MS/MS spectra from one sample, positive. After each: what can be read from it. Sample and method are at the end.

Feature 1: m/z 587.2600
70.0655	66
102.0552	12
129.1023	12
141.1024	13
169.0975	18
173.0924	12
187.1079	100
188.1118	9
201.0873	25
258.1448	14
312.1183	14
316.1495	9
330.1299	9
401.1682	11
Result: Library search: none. No formula scored well. Small ions: 102.0552 C4H8NO2+, 70.0655 C4H8N+. Eluted at 0.5 min.

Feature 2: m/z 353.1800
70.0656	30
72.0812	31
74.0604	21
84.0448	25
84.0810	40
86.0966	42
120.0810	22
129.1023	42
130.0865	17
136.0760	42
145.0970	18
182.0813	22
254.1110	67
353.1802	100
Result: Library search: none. Tentative formulas, best first: C14H26N4NaO5+ 0.10. Small ions: 145.0970 C6H13N2O2+, 120.0810 C8H10N+, 86.0966 C5H12N+, 84.0810 C5H10N+, 84.0448 C4H6NO+, 74.0604 C3H8NO+, 72.0812 C4H10N+, 70.0656 C4H8N+. Eluted at 0.6 min.

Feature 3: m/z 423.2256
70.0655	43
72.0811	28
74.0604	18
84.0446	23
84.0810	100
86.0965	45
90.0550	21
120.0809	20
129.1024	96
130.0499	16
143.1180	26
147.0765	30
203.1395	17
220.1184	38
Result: [M+H]+ of C20H30N4O6; a weak lead is glutamylphenylalanyllysine, NCCCCC(NC(=O)C(Cc1ccccc1)NC(=O)C(N)CCC(=O)O)C(=O)O or something close to it. Eluted at 0.6 min.
Fragment ions: m/z 70.0655 C4H8N+ | m/z 72.0811 C4H10N+ | m/z 74.0604 C3H8NO+ | m/z 84.0446 C4H6NO+ | m/z 84.0810 C5H10N+ | m/z 86.0965 C5H12N+ | m/z 90.0550 C3H8NO2+ | m/z 120.0809 C8H10N+ | m/z 129.1024 C6H13N2O+ | m/z 130.0499 C5H8NO3+ | m/z 143.1180 C7H15N2O+ | m/z 147.0765 C5H11N2O3+ | m/z 203.1395 C9H19N2O3+ | m/z 220.1184 C9H18NO5+
Ranked candidates for C20H30N4O6 [M+H]+: glutamylphenylalanyllysine, NCCCCC(NC(=O)C(Cc1ccccc1)NC(=O)C(N)CCC(=O)O)C(=O)O: 0.51 | Lys-Glu-Phe, NCCCCC(N)C(=O)NC(CCC(=O)O)C(=O)NC(Cc1ccccc1)C(=O)O: 0.07 | Glu-Lys-Phe, NCCCCC(NC(=O)C(N)CCC(=O)O)C(=O)NC(Cc1ccccc1)C(=O)O: 0.04 | other: 0.38

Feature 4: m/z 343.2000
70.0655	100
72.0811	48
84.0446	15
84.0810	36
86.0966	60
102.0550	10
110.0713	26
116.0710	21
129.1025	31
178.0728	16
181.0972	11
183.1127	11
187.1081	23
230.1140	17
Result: Best ion formula, uncertain: C15H27N4O5+. This ion alone may not settle the call. Eluted at 0.6 min.
Fragment ions: m/z 70.0655 C4H8N+ | m/z 72.0811 C4H10N+ | m/z 84.0446 C4H6NO+ | m/z 84.0810 C5H10N+ | m/z 86.0966 C5H12N+ | m/z 102.0550 C4H8NO2+ | m/z 110.0713 C5H8N3+ | m/z 116.0710 C5H10NO2+ | m/z 129.1025 C6H13N2O+ | m/z 178.0728 C9H10N2O2+• | m/z 181.0972 C9H13N2O2+ loss of C6H14N2O3 | m/z 183.1127 C9H15N2O2+ loss of C6H12N2O3 | m/z 187.1081 C8H15N2O3+ loss of C7H12N2O2 | m/z 230.1140 C9H16N3O4+ loss of C6H11NO

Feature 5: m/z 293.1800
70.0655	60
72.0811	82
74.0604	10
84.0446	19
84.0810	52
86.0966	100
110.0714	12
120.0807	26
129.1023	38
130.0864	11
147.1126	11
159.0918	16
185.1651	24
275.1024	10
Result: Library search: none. No formula scored well. Small ions: 159.0918 C10H11N2+, 147.1126 C6H15N2O2+, 120.0807 C8H10N+, 86.0966 C5H12N+, 84.0810 C5H10N+, 84.0446 C4H6NO+, 74.0604 C3H8NO+, 72.0811 C4H10N+, 70.0655 C4H8N+. Eluted at 0.7 min.

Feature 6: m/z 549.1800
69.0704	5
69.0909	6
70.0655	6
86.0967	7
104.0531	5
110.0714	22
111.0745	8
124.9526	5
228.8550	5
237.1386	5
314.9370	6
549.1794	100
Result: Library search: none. No formula scored well. Small ions: 86.0967 C5H12N+, 70.0655 C4H8N+, 69.0704 C5H9+. Eluted at 0.9 min.

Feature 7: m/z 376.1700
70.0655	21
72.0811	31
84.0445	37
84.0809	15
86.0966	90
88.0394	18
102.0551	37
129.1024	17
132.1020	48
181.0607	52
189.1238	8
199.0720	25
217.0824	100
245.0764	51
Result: Likely formula C15H25N3O8 ([M+H]+, ion C15H26N3O8+). Class: Polypeptides. Eluted at 1.1 min.
Fragment ions: m/z 70.0655 C4H8N+ | m/z 72.0811 C4H10N+ | m/z 84.0445 C4H6NO+ | m/z 84.0809 C5H10N+ | m/z 86.0966 C5H12N+ | m/z 88.0394 C3H6NO2+ | m/z 102.0551 C4H8NO2+ | m/z 129.1024 C6H13N2O+ | m/z 132.1020 C6H14NO2+ | m/z 181.0607 C8H9N2O3+ loss of C7H17NO5 | m/z 189.1238 C8H17N2O3+ loss of C7H9NO5 | m/z 199.0720 C8H11N2O4+ loss of C7H15NO4 | m/z 217.0824 C8H13N2O5+ loss of C7H13NO3 | m/z 245.0764 C9H13N2O6+ loss of C6H13NO2
Ranked candidates for C15H25N3O8 [M+H]+: Asp-Glu-Ile, CCC(C)C(NC(=O)C(CCC(=O)O)NC(=O)C(N)CC(=O)O)C(=O)O: 0.12 | Asp-Glu-Leu, CC(C)CC(NC(=O)C(CCC(=O)O)NC(=O)C(N)CC(=O)O)C(=O)O: 0.10 | Glu-Asp-Leu, CC(C)CC(NC(=O)C(CC(=O)O)NC(=O)C(N)CCC(=O)O)C(=O)O: 0.03 | other: 0.75

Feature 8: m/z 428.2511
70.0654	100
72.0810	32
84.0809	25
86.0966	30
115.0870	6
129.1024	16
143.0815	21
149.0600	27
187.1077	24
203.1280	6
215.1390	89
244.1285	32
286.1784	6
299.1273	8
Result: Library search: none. No formula scored well. Small ions: 143.0815 C6H11N2O2+, 115.0870 C5H11N2O+, 86.0966 C5H12N+, 84.0809 C5H10N+, 72.0810 C4H10N+, 70.0654 C4H8N+. Eluted at 1.2 min.

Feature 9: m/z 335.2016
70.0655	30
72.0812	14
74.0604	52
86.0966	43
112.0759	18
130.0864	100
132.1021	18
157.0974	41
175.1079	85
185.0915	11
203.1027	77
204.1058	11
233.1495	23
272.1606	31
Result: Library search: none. No formula scored well. Small ions: 86.0966 C5H12N+, 74.0604 C3H8NO+, 72.0812 C4H10N+, 70.0655 C4H8N+. Eluted at 1.2 min.

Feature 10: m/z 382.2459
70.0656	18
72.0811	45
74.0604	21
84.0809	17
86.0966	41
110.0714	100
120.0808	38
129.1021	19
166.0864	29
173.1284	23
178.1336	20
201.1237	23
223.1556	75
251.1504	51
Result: [M+H]+ of C18H31N5O4; a weak lead is CCC(C)C(NC(=O)C(Cc1cnc[nH]1)NC(=O)C(N)CC(C)C)C(=O)O or something close to it. Class: Polypeptides. Eluted at 1.4 min.
Fragment ions: m/z 70.0656 C4H8N+ | m/z 72.0811 C4H10N+ | m/z 74.0604 C3H8NO+ | m/z 84.0809 C5H10N+ | m/z 86.0966 C5H12N+ | m/z 110.0714 C5H8N3+ | m/z 120.0808 C8H10N+ | m/z 129.1021 C6H13N2O+ | m/z 166.0864 C9H12NO2+ | m/z 173.1284 C8H17N2O2+ | m/z 178.1336 C10H16N3+ | m/z 201.1237 C9H17N2O3+ loss of C9H15N3O | m/z 223.1556 C11H19N4O+ loss of C7H13NO3 | m/z 251.1504 C12H19N4O2+ loss of C6H13NO2

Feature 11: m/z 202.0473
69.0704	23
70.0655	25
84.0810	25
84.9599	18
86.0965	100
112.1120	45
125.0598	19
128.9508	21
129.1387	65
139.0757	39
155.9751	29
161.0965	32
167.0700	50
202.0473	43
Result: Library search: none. No formula scored well. Eluted at 1.6 min.

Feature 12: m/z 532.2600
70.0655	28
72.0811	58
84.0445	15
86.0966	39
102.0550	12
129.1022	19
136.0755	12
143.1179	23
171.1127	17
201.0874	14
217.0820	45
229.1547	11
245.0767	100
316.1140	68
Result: Best ion formula, uncertain: C22H38N5O10+. Eluted at 1.6 min.
Fragment ions: m/z 70.0655 C4H8N+ | m/z 72.0811 C4H10N+ | m/z 84.0445 C4H6NO+ | m/z 86.0966 C5H12N+ | m/z 102.0550 C4H8NO2+ | m/z 129.1022 C6H13N2O+ | m/z 136.0755 C8H10NO+ | m/z 143.1179 C7H15N2O+ | m/z 171.1127 C8H15N2O2+ | m/z 201.0874 C8H13N2O4+ | m/z 217.0820 C8H13N2O5+ | m/z 229.1547 C11H21N2O3+ | m/z 245.0767 C9H13N2O6+ | m/z 316.1140 C12H18N3O7+
Ranked candidates for C22H37N5O10 [M+H]+: CC(N)C(=O)NC(C(=O)NC(CCC(=O)O)C(=O)NC(CC(=O)O)C(=O)NC(C(=O)O)C(C)C)C(C)C (in silico): 0.05 | CCC(C)C(NC(=O)C(CCC(=O)O)NC(=O)CN)C(=O)NC(CC(=O)O)C(=O)NC(C(=O)O)C(C)C: 0.05 | CC(C)CC(N)C(=O)NC(CCC(=O)O)C(=O)NC(C(=O)NC(CC(=O)O)C(=O)NCC(=O)O)C(C)C: 0.04 | other: 0.86

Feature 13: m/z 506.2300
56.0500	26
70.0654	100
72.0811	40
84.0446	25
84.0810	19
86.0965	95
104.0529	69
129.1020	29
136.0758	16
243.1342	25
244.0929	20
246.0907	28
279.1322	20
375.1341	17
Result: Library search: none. No formula scored well. Small ions: 86.0965 C5H12N+, 84.0810 C5H10N+, 84.0446 C4H6NO+, 72.0811 C4H10N+, 70.0654 C4H8N+, 56.0500 C3H6N+. Eluted at 1.9 min.

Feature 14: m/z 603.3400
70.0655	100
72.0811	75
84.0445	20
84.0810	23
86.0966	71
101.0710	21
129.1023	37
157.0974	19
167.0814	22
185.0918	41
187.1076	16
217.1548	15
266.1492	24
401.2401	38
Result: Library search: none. No formula scored well. Small ions: 101.0710 C4H9N2O+, 86.0966 C5H12N+, 84.0810 C5H10N+, 84.0445 C4H6NO+, 72.0811 C4H10N+, 70.0655 C4H8N+. Eluted at 1.9 min.

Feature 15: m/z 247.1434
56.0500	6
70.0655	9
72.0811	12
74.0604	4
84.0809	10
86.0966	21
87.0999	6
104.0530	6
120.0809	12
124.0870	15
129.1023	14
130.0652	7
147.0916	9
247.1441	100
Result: The ion is C14H19N2O2+. This scan alone may not settle the call. Eluted at 2.0 min.
Fragment ions: m/z 56.0500 C3H6N+ loss of C11H13NO2 | m/z 70.0655 C4H8N+ loss of C10H11NO2 | m/z 72.0811 C4H10N+ loss of C10H9NO2 | m/z 74.0604 C3H8NO+ loss of C11H11NO | m/z 84.0809 C5H10N+ loss of C9H9NO2 | m/z 86.0966 C5H12N+ loss of C9H7NO2 | m/z 120.0809 C8H10N+ loss of C6H9NO2 | m/z 129.1023 C6H13N2O+ loss of C8H6O | m/z 130.0652 C9H8N+ loss of C5H11NO2 | m/z 147.0916 C9H11N2+ loss of C5H8O2 | m/z 247.1441 precursor

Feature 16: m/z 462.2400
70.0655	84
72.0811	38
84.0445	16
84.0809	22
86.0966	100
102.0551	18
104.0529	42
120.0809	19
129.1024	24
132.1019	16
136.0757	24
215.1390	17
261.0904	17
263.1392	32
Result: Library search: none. No formula scored well. Small ions: 120.0809 C8H10N+, 102.0551 C4H8NO2+, 86.0966 C5H12N+, 84.0809 C5H10N+, 84.0445 C4H6NO+, 72.0811 C4H10N+, 70.0655 C4H8N+. Eluted at 2.1 min.

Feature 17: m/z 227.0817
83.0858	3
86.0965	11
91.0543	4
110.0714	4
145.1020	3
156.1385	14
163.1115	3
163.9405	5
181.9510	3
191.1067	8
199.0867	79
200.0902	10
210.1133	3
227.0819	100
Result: Likely formula C13H10N2O2 ([M+H]+, ion C13H11N2O2+). Eluted at 2.1 min.
Fragment ions: m/z 91.0543 C7H7+ loss of C6H4N2O2 | m/z 199.0867 C12H11N2O+ loss of CO | m/z 227.0819 precursor

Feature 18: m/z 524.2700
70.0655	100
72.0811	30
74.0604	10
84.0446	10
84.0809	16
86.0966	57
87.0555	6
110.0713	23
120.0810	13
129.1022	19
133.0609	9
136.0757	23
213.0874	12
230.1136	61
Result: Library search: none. No formula scored well. Small ions: 120.0810 C8H10N+, 87.0555 C3H7N2O+, 86.0966 C5H12N+, 84.0809 C5H10N+, 84.0446 C4H6NO+, 74.0604 C3H8NO+, 72.0811 C4H10N+, 70.0655 C4H8N+. Eluted at 2.1 min.

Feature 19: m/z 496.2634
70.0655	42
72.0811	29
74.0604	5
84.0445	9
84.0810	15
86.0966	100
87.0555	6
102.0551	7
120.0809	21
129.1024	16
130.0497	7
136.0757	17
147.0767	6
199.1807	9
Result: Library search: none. No formula scored well. Small ions: 130.0497 C5H8NO3+, 120.0809 C8H10N+, 102.0551 C4H8NO2+, 87.0555 C3H7N2O+, 86.0966 C5H12N+, 84.0810 C5H10N+, 84.0445 C4H6NO+, 74.0604 C3H8NO+, 72.0811 C4H10N+, 70.0655 C4H8N+. Eluted at 2.2 min.

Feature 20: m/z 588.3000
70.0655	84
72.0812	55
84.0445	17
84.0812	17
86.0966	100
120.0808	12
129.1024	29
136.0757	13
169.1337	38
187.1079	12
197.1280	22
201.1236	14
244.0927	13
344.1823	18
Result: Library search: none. No formula scored well. Small ions: 120.0808 C8H10N+, 86.0966 C5H12N+, 84.0812 C5H10N+, 84.0445 C4H6NO+, 72.0812 C4H10N+, 70.0655 C4H8N+. Eluted at 2.2 min.

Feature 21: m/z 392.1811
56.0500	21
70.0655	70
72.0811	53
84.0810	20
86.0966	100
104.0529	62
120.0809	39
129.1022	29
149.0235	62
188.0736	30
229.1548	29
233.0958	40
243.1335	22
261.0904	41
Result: Best ion formula, uncertain: C19H26N3O6+. This ion alone may not settle the call. Eluted at 2.2 min.
Fragment ions: m/z 56.0500 C3H6N+ | m/z 70.0655 C4H8N+ | m/z 72.0811 C4H10N+ | m/z 84.0810 C5H10N+ | m/z 86.0966 C5H12N+ | m/z 120.0809 C8H10N+ | m/z 129.1022 C6H13N2O+ | m/z 149.0235 C8H5O3+ | m/z 229.1548 C11H21N2O3+ loss of C8H5NO3 | m/z 233.0958 C17H13O+ loss of C2H13N3O5 | m/z 243.1335 C11H19N2O4+ loss of C8H7NO2 | m/z 261.0904 C18H13O2+ loss of CH13N3O4

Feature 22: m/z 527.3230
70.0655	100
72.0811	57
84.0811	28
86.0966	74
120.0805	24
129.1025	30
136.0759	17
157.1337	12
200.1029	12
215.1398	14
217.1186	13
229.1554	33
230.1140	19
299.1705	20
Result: Likely formula C24H42N6O7 ([M+H]+, ion C24H43N6O7+). Eluted at 2.2 min.
Fragment ions: m/z 70.0655 C4H8N+ | m/z 72.0811 C4H10N+ | m/z 84.0811 C5H10N+ | m/z 86.0966 C5H12N+ | m/z 120.0805 C8H10N+ | m/z 129.1025 C6H13N2O+ | m/z 136.0759 C8H10NO+ | m/z 157.1337 C8H17N2O+ | m/z 200.1029 C8H14N3O3+ | m/z 215.1398 C10H19N2O3+ | m/z 229.1554 C11H21N2O3+ | m/z 230.1140 C9H16N3O4+ | m/z 299.1705 C13H23N4O4+

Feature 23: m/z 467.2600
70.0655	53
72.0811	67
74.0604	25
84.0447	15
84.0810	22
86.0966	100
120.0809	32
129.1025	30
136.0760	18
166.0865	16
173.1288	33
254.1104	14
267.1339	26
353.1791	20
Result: Best ion formula, uncertain: C21H35N6O6+. This spectrum alone may not be enough to confirm it. Eluted at 2.2 min.
Fragment ions: m/z 70.0655 C4H8N+ | m/z 72.0811 C4H10N+ | m/z 74.0604 C3H8NO+ | m/z 84.0447 C4H6NO+ | m/z 84.0810 C5H10N+ | m/z 86.0966 C5H12N+ | m/z 120.0809 C8H10N+ | m/z 129.1025 C6H13N2O+ | m/z 136.0760 C8H10NO+ | m/z 166.0865 C9H12NO2+ | m/z 173.1288 C8H17N2O2+ | m/z 254.1104 C6H16N5O6+ | m/z 267.1339 C13H19N2O4+

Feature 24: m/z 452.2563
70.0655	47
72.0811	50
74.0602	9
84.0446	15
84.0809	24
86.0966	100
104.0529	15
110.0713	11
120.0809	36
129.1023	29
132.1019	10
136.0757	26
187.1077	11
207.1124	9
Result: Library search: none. No formula scored well. Small ions: 120.0809 C8H10N+, 86.0966 C5H12N+, 84.0809 C5H10N+, 84.0446 C4H6NO+, 74.0602 C3H8NO+, 72.0811 C4H10N+, 70.0655 C4H8N+. Eluted at 2.3 min.

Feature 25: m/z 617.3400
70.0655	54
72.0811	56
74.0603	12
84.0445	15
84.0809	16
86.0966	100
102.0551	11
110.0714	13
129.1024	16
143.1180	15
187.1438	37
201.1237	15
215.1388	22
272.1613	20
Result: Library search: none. No formula scored well. Small ions: 102.0551 C4H8NO2+, 86.0966 C5H12N+, 84.0809 C5H10N+, 84.0445 C4H6NO+, 74.0603 C3H8NO+, 72.0811 C4H10N+, 70.0655 C4H8N+. Eluted at 2.3 min.

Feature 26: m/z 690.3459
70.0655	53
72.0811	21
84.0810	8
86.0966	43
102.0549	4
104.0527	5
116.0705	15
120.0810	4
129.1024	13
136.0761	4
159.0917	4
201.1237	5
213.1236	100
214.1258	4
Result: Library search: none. No formula scored well. Small ions: 116.0705 C5H10NO2+, 86.0966 C5H12N+, 84.0810 C5H10N+, 72.0811 C4H10N+, 70.0655 C4H8N+. Eluted at 2.4 min.

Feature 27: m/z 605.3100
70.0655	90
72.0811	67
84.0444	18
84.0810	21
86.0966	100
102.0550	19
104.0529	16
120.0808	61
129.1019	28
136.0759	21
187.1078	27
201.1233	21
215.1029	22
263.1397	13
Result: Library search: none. No formula scored well. Small ions: 120.0808 C8H10N+, 102.0550 C4H8NO2+, 86.0966 C5H12N+, 84.0810 C5H10N+, 84.0444 C4H6NO+, 72.0811 C4H10N+, 70.0655 C4H8N+. Eluted at 2.4 min.

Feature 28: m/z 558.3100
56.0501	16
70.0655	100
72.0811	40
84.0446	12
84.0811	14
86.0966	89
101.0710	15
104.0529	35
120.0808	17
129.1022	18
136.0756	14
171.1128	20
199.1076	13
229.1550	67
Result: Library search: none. No formula scored well. Small ions: 120.0808 C8H10N+, 101.0710 C4H9N2O+, 86.0966 C5H12N+, 84.0811 C5H10N+, 84.0446 C4H6NO+, 72.0811 C4H10N+, 70.0655 C4H8N+, 56.0501 C3H6N+. Eluted at 2.4 min.

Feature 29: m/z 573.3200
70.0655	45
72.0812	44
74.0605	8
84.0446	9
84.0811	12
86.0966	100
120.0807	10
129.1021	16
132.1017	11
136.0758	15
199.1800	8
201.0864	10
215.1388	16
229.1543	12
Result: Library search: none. No formula scored well. Small ions: 120.0807 C8H10N+, 86.0966 C5H12N+, 84.0811 C5H10N+, 84.0446 C4H6NO+, 74.0605 C3H8NO+, 72.0812 C4H10N+, 70.0655 C4H8N+. Eluted at 2.4 min.

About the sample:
Species: Rattus norvegicus
Acquired on: Q Exactive
Run details: material: feces
Data set: ONR RatStudy
